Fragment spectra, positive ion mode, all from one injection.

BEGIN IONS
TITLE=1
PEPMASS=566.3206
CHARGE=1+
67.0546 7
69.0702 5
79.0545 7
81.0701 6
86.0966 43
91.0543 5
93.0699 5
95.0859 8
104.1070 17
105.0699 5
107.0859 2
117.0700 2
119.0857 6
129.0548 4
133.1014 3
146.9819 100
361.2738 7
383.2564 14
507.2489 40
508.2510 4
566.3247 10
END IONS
C28H50NNaO7P+; most likely C28H50NO7P as [M+Na]+. No structure assigned. tR 5.9 min.
Peak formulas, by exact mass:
  m/z 67.0546 C5H7+
  m/z 69.0702 C5H9+
  m/z 79.0545 C6H7+
  m/z 81.0701 C6H9+
  m/z 86.0966 C5H12N+
  m/z 91.0543 C7H7+
  m/z 93.0699 C7H9+
  m/z 95.0859 C7H11+
  m/z 104.1070 C5H14NO+
  m/z 105.0699 C8H9+
  m/z 119.0857 C9H11+
  m/z 129.0548 C6H9O3+
  m/z 146.9819 C2H5NaO4P+
  m/z 361.2738 C23H37O3+
  m/z 507.2489 C25H41NaO7P+ loss of C3H9N
  m/z 566.3247 C28H50NNaO7P+ precursor

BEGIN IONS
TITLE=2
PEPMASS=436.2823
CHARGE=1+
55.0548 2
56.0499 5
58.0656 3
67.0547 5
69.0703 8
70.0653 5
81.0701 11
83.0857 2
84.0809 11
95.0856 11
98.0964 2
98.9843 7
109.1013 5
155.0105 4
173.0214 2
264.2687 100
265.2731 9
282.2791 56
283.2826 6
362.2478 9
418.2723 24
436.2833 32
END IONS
Tentatively the lipid LPE O-16:2 (C21H42NO6P, [M+H]+). tR 5.9 min.
Peak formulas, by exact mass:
  m/z 56.0499 C3H6N+
  m/z 67.0547 C5H7+
  m/z 69.0703 C5H9+
  m/z 70.0653 C4H8N+
  m/z 81.0701 C6H9+
  m/z 84.0809 C5H10N+
  m/z 95.0856 C7H11+
  m/z 98.9843 H4O4P+
  m/z 109.1013 C8H13+
  m/z 155.0105 C3H8O5P+
  m/z 264.2687 C18H34N+ loss of C3H9O6P
  m/z 282.2791 C18H36NO+ loss of C3H7O5P
  m/z 418.2723 C21H41NO5P+ loss of H2O
  m/z 436.2833 C21H43NO6P+ precursor

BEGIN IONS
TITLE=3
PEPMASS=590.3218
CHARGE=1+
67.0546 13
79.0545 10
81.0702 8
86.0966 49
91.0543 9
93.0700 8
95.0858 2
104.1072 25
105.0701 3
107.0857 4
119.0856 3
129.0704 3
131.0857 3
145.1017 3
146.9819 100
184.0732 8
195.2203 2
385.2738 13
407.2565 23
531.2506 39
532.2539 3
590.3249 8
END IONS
Tentatively the lipid LPC 22:6 (C30H50NO7P, [M+Na]+). tR 5.9 min.
Peak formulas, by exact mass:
  m/z 67.0546 C5H7+
  m/z 79.0545 C6H7+
  m/z 81.0702 C6H9+
  m/z 86.0966 C5H12N+
  m/z 91.0543 C7H7+
  m/z 93.0700 C7H9+
  m/z 104.1072 C5H14NO+
  m/z 107.0857 C8H11+
  m/z 146.9819 C2H5NaO4P+
  m/z 385.2738 C25H37O3+
  m/z 531.2506 C27H41NaO7P+ loss of C3H9N
  m/z 590.3249 C30H50NNaO7P+ precursor

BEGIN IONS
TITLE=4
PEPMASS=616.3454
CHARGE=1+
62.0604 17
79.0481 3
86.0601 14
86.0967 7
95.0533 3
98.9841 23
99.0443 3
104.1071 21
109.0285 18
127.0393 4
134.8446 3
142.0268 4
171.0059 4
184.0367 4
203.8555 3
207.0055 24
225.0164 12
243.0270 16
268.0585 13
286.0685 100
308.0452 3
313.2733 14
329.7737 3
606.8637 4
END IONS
C27H55NO12P+; most likely C27H54NO12P as [M+H]+. No structure assigned. tR 5.9 min.
Chance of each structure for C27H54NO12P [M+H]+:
  0.17 CCCCCCCCCCCCCCCC(=O)OCC(O)COC1OC(COP(=O)(O)OCCN)C(O)C(O)C1O (in silico)
  0.83 something else
Peak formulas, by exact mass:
  m/z 62.0604 C2H8NO+
  m/z 86.0601 C4H8NO+
  m/z 86.0967 C5H12N+
  m/z 98.9841 H4O4P+
  m/z 104.1071 C5H14NO+
  m/z 109.0285 C6H5O2+
  m/z 127.0393 C6H7O3+
  m/z 142.0268 C2H9NO4P+
  m/z 207.0055 C6H8O6P+
  m/z 225.0164 C6H10O7P+
  m/z 243.0270 C6H12O8P+
  m/z 268.0585 C8H15NO7P+
  m/z 286.0685 C8H17NO8P+
  m/z 313.2733 C19H37O3+

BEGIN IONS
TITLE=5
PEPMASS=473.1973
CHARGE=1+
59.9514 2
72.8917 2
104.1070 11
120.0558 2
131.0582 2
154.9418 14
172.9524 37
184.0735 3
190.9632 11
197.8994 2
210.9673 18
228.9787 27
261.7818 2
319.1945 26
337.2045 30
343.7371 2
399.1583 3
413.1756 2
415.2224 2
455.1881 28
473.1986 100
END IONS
Precursor loses H2O to 455.1881. Small ions: 120.0558 C6H6N3+, 104.1070 C5H14NO+. Possible markers: 104.1070 (choline). tR 5.9 min.

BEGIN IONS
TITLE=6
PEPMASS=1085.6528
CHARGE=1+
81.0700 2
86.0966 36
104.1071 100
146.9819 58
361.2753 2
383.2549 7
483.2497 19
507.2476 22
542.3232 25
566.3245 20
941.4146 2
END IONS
Best ion formula, uncertain: C54H100N2NaO14P2+. tR 5.9 min.
Peak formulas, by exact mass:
  m/z 86.0966 C5H12N+
  m/z 104.1071 C5H14NO+
  m/z 146.9819 C2H5NaO4P+

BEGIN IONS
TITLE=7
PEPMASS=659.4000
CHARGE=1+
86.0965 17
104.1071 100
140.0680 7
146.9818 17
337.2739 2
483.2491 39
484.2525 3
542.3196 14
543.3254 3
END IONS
Small ions: 104.1071 C5H14NO+, 86.0965 C5H12N+. Possible markers: 104.1071 (choline), 86.0965 (leucine or isoleucine immonium). tR 5.9 min.

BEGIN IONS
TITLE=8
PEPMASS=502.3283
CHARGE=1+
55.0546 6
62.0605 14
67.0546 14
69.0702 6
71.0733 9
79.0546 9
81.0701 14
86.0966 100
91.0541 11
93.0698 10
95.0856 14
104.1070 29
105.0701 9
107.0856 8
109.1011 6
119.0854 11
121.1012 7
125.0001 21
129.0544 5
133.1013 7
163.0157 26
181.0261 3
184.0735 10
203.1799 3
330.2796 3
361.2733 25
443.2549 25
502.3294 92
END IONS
Tentatively the lipid LPC O-18:4 (C26H48NO6P, [M+H]+). tR 6.0 min.
Peak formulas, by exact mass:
  m/z 55.0546 C4H7+
  m/z 62.0605 C2H8NO+
  m/z 67.0546 C5H7+
  m/z 69.0702 C5H9+
  m/z 79.0546 C6H7+
  m/z 81.0701 C6H9+
  m/z 86.0966 C5H12N+
  m/z 91.0541 C7H7+
  m/z 93.0698 C7H9+
  m/z 95.0856 C7H11+
  m/z 104.1070 C5H14NO+
  m/z 105.0701 C8H9+
  m/z 107.0856 C8H11+
  m/z 109.1011 C8H13+
  m/z 119.0854 C9H11+
  m/z 121.1012 C9H13+
  m/z 125.0001 C2H6O4P+
  m/z 129.0544 C6H9O3+
  m/z 133.1013 C10H13+
  m/z 163.0157 C5H8O4P+
  m/z 184.0735 C5H15NO4P+
  m/z 361.2733 C23H37O3+ loss of C3H12NO3P
  m/z 443.2549 C23H40O6P+ loss of C3H9N
  m/z 502.3294 C26H49NO6P+ precursor

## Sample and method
Species: Mus musculus
MS platform: Q Exactive
Study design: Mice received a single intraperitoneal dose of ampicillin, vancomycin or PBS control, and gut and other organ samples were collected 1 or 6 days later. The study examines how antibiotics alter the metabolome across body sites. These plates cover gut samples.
Extract: methanol-water (1:1)
Method: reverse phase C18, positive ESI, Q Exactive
Dataset: ABX 3D Mouse Plates 1-16
Repository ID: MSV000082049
